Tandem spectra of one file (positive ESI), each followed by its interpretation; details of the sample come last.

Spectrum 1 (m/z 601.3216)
(55.0546) 92 C4H7+;
(59.0495) 93 C3H7O+;
(67.0546) 99 C5H7+;
(79.0544) 97 C6H7+;
(81.0700) 414 C6H9+;
(83.0497) 96 C5H7O+;
(83.0857) 114 C6H11+;
(93.0698) 97 C7H9+;
(95.0855) 487 C7H11+;
(97.0648) 93 C6H9O+;
(97.1014) 624 C7H13+;
(99.0439) 250 C5H7O2+;
(105.0699) 131 C8H9+;
(107.0854) 336 C8H11+;
(109.0648) 218 C7H9O+;
(109.1014) 122 C8H13+;
(111.0805) 100 C7H11O+;
(123.0805) 760 C8H11O+;
(125.0964) 720 C8H13O+;
(141.0907) 93 C8H13O2+;
(151.0758) 103 C9H11O2+;
(153.0909) 351 C9H13O2+;
(165.0902) 102 C10H13O2+;
(171.1015) 141 C9H15O3+;
(189.1114) 442 C9H17O4+;
(227.1277) 999 C12H19O4+;
(397.2219) 129 C21H33O7+;
(413.2178) 311 C21H33O8+
What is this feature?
C30H49O12+; most likely C30H48O12 as [M+H]+. No structure assigned. tR 328 s.

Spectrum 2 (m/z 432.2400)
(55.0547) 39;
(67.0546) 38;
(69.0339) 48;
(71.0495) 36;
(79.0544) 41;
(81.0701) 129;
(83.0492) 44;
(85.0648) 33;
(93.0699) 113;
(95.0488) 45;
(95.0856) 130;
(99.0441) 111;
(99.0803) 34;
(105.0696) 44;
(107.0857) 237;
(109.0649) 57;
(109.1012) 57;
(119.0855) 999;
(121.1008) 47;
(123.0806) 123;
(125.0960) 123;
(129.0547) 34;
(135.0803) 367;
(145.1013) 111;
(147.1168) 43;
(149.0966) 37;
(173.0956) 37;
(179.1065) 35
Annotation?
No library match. Ranked ion formulas (unconfirmed): C21H38NO6S+ (100% of fragment height). Assuming C21H38NO6S+: fragment formulas: 147.1168 C11H15+, 145.1013 C11H13+, 135.0803 C9H11O+, 125.0960 C8H13O+, 123.0806 C8H11O+, 121.1008 C9H13+, 119.0855 C9H11+, 109.1012 C8H13+, 109.0649 C7H9O+, 107.0857 C8H11+, 105.0696 C8H9+, 99.0441 C5H7O2+, 95.0856 C7H11+, 95.0488 C6H7O+, 93.0699 C7H9+, 83.0492 C5H7O+, 81.0701 C6H9+, 79.0544 C6H7+, 69.0339 C4H5O+. tR 332 s.

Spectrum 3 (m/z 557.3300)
(55.0547) 300 C4H7+;
(67.0546) 165 C5H7+;
(69.0337) 101 C4H5O+;
(79.0545) 204 C6H7+;
(81.0700) 179 C6H9+;
(83.0493) 61 C5H7O+;
(83.0857) 255 C6H11+;
(93.0700) 182 C7H9+;
(95.0490) 59 C6H7O+;
(95.0854) 142 C7H11+;
(97.1011) 746 C7H13+;
(99.0440) 60 C5H7O2+;
(107.0855) 308 C8H11+;
(109.1012) 125 C8H13+;
(111.0803) 102 C7H11O+;
(121.1010) 109 C9H13+;
(123.0806) 103 C8H11O+;
(125.0960) 999 C8H13O+;
(135.0802) 131 C9H11O+;
(143.1068) 106 C8H15O2+;
(149.0963) 62 C10H13O+;
(153.0909) 178 C9H13O2+;
(171.1014) 115 C9H15O3+;
(189.1121) 599 C9H17O4+;
(227.1285) 319 C12H19O4+;
(245.1381) 93 C12H21O5+;
(369.2294) 106;
(557.3307) 56 C29H49O10+ precursor
What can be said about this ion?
Best ion formula, uncertain: C29H49O10+. This scan alone may not settle the call. tR 340 s.

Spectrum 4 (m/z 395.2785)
(67.0546) 391 C5H7+;
(69.0701) 187 C5H9+;
(71.0859) 331 C5H11+;
(79.0544) 198 C6H7+;
(81.0698) 622 C6H9+;
(83.0855) 305 C6H11+;
(93.0697) 474 C7H9+;
(95.0856) 658 C7H11+;
(99.0442) 161 C5H7O2+;
(99.0804) 175 C6H11O+;
(107.0855) 356 C8H11+;
(109.0648) 338 C7H9O+;
(109.1013) 560 C8H13+;
(119.0853) 176 C9H11+;
(121.1008) 146 C9H13+;
(123.0803) 305 C8H11O+;
(125.0960) 555 C8H13O+;
(133.1011) 354 C10H13+;
(135.1167) 187 C10H15+;
(145.1015) 154 C11H13+;
(147.1169) 304 C11H15+;
(151.1122) 161 C10H15O+;
(163.1117) 349 C11H15O+;
(165.1276) 156 C11H17O+;
(175.1114) 153 C12H15O+;
(183.1015) 149 C10H15O3+;
(303.2310) 521 C20H31O2+;
(395.2775) 999 C23H39O5+ precursor
Identity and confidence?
The ion is C23H39O5+. This scan alone may not settle the call. tR 362 s.

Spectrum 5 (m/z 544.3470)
(59.0496) 999 C3H7O+;
(67.0544) 136 C5H7+;
(71.0494) 119 C4H7O+;
(81.0699) 127 C6H9+;
(83.0491) 114 C5H7O+;
(83.0858) 107 C6H11+;
(93.0699) 366 C7H9+;
(95.0491) 83 C6H7O+;
(95.0855) 239 C7H11+;
(97.1012) 272 C7H13+;
(99.0440) 262 C5H7O2+;
(105.0696) 93 C8H9+;
(107.0854) 382 C8H11+;
(109.0649) 118 C7H9O+;
(109.1008) 121 C8H13+;
(111.0805) 251 C7H11O+;
(119.0856) 117 C9H11+;
(121.1011) 125 C9H13+;
(123.0804) 93 C8H11O+;
(125.0960) 600 C8H13O+;
(133.1010) 113 C10H13+;
(135.0806) 115 C9H11O+;
(137.0961) 106 C9H13O+;
(149.0967) 76 C10H13O+;
(163.1119) 99 C11H15O+;
(165.0909) 93 C10H13O2+;
(167.1071) 76 C10H15O2+;
(189.1122) 96 C9H17O4+
Best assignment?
C28H50NO9+; most likely C28H46O9 as [M+NH4]+. No structure assigned. tR 345 s.

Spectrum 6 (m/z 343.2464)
(55.0547) 363 C4H7+;
(57.0340) 33;
(57.0703) 999 C4H9+;
(59.0496) 37;
(67.0546) 219 C5H7+;
(69.0702) 98 C5H9+;
(71.0857) 39;
(79.0544) 204 C6H7+;
(81.0701) 136 C6H9+;
(83.0492) 41 C5H7O+;
(83.0856) 207 C6H11+;
(85.0648) 43 C5H9O+;
(93.0700) 43 C7H9+;
(95.0854) 39;
(97.1011) 529 C7H13+;
(107.0855) 215 C8H11+;
(109.1012) 255 C8H13+;
(119.0853) 37;
(125.0960) 553 C8H13O+;
(127.1117) 692 C8H15O+;
(133.1012) 45 C10H13+;
(135.0803) 35;
(137.0596) 34;
(143.1066) 87 C8H15O2+;
(145.1006) 34;
(149.0966) 38;
(199.1322) 41 C11H19O3+;
(201.1479) 37
What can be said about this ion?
Best ion formula, uncertain: C19H35O5+. tR 341 s.

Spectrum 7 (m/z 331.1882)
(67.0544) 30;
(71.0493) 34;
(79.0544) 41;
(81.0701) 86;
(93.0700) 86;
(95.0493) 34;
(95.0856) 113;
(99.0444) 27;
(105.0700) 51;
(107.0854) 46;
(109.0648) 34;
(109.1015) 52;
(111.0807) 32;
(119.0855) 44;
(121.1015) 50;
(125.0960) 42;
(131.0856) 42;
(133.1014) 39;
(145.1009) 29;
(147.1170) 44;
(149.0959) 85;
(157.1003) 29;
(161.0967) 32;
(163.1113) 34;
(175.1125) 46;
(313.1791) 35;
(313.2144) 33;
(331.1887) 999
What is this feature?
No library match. No formula scored well. Mass differences fit H2O to 313.1791. Fragments with one fitting formula: 163.1113 C11H15O+, 149.0959 C10H13O+, 147.1170 C11H15+, 145.1009 C11H13+, 133.1014 C10H13+, 131.0856 C10H11+, 125.0960 C8H13O+, 121.1015 C9H13+, 119.0855 C9H11+, 111.0807 C7H11O+, 109.1015 C8H13+, 109.0648 C7H9O+, 107.0854 C8H11+, 105.0700 C8H9+, 99.0444 C5H7O2+, 95.0856 C7H11+, 95.0493 C6H7O+, 93.0700 C7H9+, 81.0701 C6H9+, 79.0544 C6H7+, 71.0493 C4H7O+, 67.0544 C5H7+. tR 342 s.

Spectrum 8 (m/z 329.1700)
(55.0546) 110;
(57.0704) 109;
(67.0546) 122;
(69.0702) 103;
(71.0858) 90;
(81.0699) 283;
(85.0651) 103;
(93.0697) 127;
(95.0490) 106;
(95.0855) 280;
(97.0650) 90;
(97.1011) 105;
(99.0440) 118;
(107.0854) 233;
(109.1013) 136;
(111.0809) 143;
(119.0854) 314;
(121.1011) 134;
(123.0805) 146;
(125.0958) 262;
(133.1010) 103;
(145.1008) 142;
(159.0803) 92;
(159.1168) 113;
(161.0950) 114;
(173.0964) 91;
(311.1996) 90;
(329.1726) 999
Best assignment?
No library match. No formula scored well. Fragments with one fitting formula: 159.1168 C12H15+, 145.1008 C11H13+, 133.1010 C10H13+, 125.0958 C8H13O+, 123.0805 C8H11O+, 121.1011 C9H13+, 119.0854 C9H11+, 111.0809 C7H11O+, 109.1013 C8H13+, 107.0854 C8H11+, 99.0440 C5H7O2+, 97.1011 C7H13+, 97.0650 C6H9O+, 95.0855 C7H11+, 95.0490 C6H7O+, 93.0697 C7H9+, 85.0651 C5H9O+, 81.0699 C6H9+, 71.0858 C5H11+, 69.0702 C5H9+, 67.0546 C5H7+, 55.0546 C4H7+. tR 310 s.

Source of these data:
Source: Homo sapiens
Acquired on: Q Exactive
Preparation in this study: Stool extracted with ethanol-water (9:1); reverse-phase C18 LC-MS/MS on a Q Exactive, positive electrospray mode, 5 uL injection.
Treatment: baseline (normal sleep)
Method: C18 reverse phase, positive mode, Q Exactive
Extract: ethanol-water (9:1)
Time: visit 2
Material: stool
Dataset: ONR Primary - Stool
Keywords: metabolomics, GNPS, Humans, Sleep
Accession: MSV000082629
